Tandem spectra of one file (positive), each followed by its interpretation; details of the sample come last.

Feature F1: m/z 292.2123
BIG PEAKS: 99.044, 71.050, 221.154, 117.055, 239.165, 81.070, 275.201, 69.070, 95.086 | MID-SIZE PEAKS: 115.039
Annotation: A weak lead: FA 14:1;O3, C14H26O5, [M+NH4]+. (p = 0.70). It comes off at 3.0 min.
Fragment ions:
- 239.165 C14H23O3+
- 221.154 C14H21O2+
- 117.055 C5H9O3+
- 115.039 C5H7O3+
- 99.044 C5H7O2+
- 95.086 C7H11+
- 81.070 C6H9+
- 71.050 C4H7O+
- 69.070 C5H9+

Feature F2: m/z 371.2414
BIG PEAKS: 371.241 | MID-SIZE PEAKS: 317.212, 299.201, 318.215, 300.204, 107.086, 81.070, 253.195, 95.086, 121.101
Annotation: The ion is C18H36NaO6+. Another ion of the same compound would help confirm this. It comes off at 3.0 min.

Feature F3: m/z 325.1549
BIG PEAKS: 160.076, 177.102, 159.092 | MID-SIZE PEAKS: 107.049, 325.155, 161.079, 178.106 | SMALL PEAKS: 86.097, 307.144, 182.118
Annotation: Ion formula probably C19H21N2O3+. (p = 0.86). It comes off at 3.0 min.
Fragment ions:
- 325.155 C19H21N2O3+ precursor
- 307.144 C19H19N2O2+
- 182.118 C10H16NO2+
- 177.102 C10H13N2O+
- 160.076 C10H10NO+
- 159.092 C10H11N2+
- 107.049 C7H7O+
- 86.097 C5H12N+

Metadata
Sample origin: Mus musculus
MS platform: Q Exactive
This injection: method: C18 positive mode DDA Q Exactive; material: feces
Dataset: Maternal Infant Mouse Antibiotics
Keywords: antibiotics, milk
